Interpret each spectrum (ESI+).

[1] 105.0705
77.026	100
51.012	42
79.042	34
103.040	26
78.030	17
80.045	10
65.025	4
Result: The ion is C8H9+. This scan alone may not settle the call. Much of the strong signal is not assigned to this ion. Eluted at 120 s.

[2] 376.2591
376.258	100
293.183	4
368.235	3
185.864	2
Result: The ion is C21H34N3O3+. This scan alone may not settle the call. Eluted at 126 s.

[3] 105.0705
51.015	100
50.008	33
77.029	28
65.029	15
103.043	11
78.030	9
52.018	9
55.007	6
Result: Ion formula probably C8H9+. This scan alone may not settle the call. Much of the strong signal is not assigned to this ion. Eluted at 122 s.

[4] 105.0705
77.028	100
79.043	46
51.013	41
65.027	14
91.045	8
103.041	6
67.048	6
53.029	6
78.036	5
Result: Ion formula probably C8H9+. This scan alone may not settle the call. Much of the strong signal is not assigned to this ion. Eluted at 114 s.

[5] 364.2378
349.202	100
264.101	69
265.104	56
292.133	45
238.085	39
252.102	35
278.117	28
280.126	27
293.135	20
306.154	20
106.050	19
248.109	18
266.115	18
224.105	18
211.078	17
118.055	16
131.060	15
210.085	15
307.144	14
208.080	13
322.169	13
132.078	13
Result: Ion formula probably C23H30N3O+. This scan alone may not settle the call. Much of the strong signal is not assigned to this ion. Eluted at 122 s.

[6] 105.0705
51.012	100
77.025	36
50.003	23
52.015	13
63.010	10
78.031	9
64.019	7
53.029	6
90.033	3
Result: Ion formula probably C8H9+. Much of the strong signal is not assigned to this ion. Eluted at 120 s.

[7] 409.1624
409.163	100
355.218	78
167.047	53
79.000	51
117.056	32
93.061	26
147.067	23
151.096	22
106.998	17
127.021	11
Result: Ion formula probably C22H26NaO6+. This scan alone may not settle the call. Eluted at 116 s.

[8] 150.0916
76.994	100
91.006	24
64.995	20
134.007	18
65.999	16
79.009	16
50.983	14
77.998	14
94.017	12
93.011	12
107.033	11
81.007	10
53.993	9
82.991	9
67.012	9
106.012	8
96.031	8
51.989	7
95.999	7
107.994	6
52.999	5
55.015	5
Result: The ion is C9H12NO+. This scan alone may not settle the call. Much of the strong signal is not assigned to this ion. Eluted at 107 s.

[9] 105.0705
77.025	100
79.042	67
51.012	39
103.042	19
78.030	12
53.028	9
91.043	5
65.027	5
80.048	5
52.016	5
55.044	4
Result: Ion formula probably C8H9+. This scan alone may not settle the call. Much of the strong signal is not assigned to this ion. Eluted at 118 s.

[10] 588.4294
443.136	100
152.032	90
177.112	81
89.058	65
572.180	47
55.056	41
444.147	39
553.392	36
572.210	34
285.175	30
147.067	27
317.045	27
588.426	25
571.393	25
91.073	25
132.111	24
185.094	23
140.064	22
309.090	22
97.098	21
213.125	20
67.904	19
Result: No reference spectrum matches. No confident formula. Losses from the precursor: H2O + NH3 to 553.392. Fragments with one fitting formula: 89.058 C4H9O2+. Possible markers: 89.058 (polyethylene glycol unit). Eluted at 105 s.

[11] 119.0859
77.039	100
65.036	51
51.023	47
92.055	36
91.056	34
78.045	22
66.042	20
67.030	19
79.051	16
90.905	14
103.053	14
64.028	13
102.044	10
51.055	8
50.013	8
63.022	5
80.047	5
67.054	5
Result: The ion is C9H11+. This scan alone may not settle the call. Eluted at 127 s.

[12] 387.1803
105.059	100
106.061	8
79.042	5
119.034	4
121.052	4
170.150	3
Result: Ion formula probably C22H27O6+. This scan alone may not settle the call. Much of the strong signal is not assigned to this ion. Eluted at 114 s.

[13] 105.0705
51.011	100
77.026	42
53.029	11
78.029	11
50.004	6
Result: Ion formula probably C8H9+. This scan alone may not settle the call. Much of the strong signal is not assigned to this ion. Eluted at 118 s.

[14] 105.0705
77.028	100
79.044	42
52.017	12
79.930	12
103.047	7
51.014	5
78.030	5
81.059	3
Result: Ion formula probably C8H9+. This scan alone may not settle the call. Eluted at 114 s.

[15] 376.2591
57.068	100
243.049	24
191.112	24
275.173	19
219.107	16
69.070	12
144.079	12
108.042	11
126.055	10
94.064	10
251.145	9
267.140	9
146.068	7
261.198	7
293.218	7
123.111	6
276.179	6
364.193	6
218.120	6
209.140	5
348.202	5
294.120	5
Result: [M+H]+ of C21H33N3O3; best candidate, uncertain: CC(C)(C)C(=O)Nc1cc(NC(=O)C(C)(C)C)cc(NC(=O)C(C)(C)C)c1. This scan alone may not settle the call. Eluted at 126 s.
Candidates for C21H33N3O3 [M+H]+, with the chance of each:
  CC(C)(C)C(=O)Nc1cc(NC(=O)C(C)(C)C)cc(NC(=O)C(C)(C)C)c1 (0.60)
  none of these (0.40)
Annotated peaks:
  57.068 = C4H9+
  69.070 = C5H9+
  94.064 = C6H8N+
  108.042 = C6H6NO+
  126.055 = C6H8NO2+
  144.079 = C10H10N+
  261.198 = C16H25N2O+
  275.173 = C16H23N2O2+

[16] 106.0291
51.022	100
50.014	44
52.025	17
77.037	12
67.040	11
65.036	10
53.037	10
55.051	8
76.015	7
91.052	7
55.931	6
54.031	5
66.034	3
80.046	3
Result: Ion formula probably C6H4NO+. This scan alone may not settle the call. Eluted at 102 s.
Annotated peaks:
  51.022 = C4H3+

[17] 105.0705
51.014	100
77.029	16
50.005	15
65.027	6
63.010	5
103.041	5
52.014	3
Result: Ion formula probably C8H9+. This scan alone may not settle the call. Much of the strong signal is not assigned to this ion. Eluted at 114 s.

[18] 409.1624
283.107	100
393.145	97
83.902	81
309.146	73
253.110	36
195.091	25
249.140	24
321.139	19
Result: Ion formula probably C22H26NaO6+. This scan alone may not settle the call. Eluted at 114 s.

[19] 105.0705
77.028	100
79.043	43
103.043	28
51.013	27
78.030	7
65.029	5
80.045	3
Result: Ion formula probably C8H9+. This scan alone may not settle the call. Much of the strong signal is not assigned to this ion. Eluted at 112 s.

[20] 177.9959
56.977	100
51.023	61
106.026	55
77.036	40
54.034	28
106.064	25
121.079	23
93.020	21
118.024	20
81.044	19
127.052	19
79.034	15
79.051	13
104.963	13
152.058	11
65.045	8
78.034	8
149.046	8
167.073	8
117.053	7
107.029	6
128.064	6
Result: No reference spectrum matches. No confident formula. Fragments with one fitting formula: 51.023 C4H3+. Eluted at 103 s.

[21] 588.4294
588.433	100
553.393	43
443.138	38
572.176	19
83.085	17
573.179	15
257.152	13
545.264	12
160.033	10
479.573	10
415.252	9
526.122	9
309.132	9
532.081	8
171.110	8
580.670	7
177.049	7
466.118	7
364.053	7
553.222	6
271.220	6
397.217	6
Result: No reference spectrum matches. No confident formula. Losses from the precursor: H2O + NH3 to 553.393. Fragments with one fitting formula: 83.085 C6H11+. Eluted at 105 s.

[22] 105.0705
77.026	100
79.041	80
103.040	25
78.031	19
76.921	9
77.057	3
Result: The ion is C8H9+. This scan alone may not settle the call. Eluted at 119 s.

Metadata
Species: Antarctic bacteria
Acquired on: Agilent QTOF
Study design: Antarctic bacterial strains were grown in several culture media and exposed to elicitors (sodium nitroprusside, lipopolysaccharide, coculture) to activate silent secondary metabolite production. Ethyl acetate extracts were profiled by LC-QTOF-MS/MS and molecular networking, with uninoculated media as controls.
Medium: IMA
Treatment: untreated control
Project: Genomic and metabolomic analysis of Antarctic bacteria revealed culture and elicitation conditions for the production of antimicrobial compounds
Keywords: Metabolome, Antarctic, Bacteria
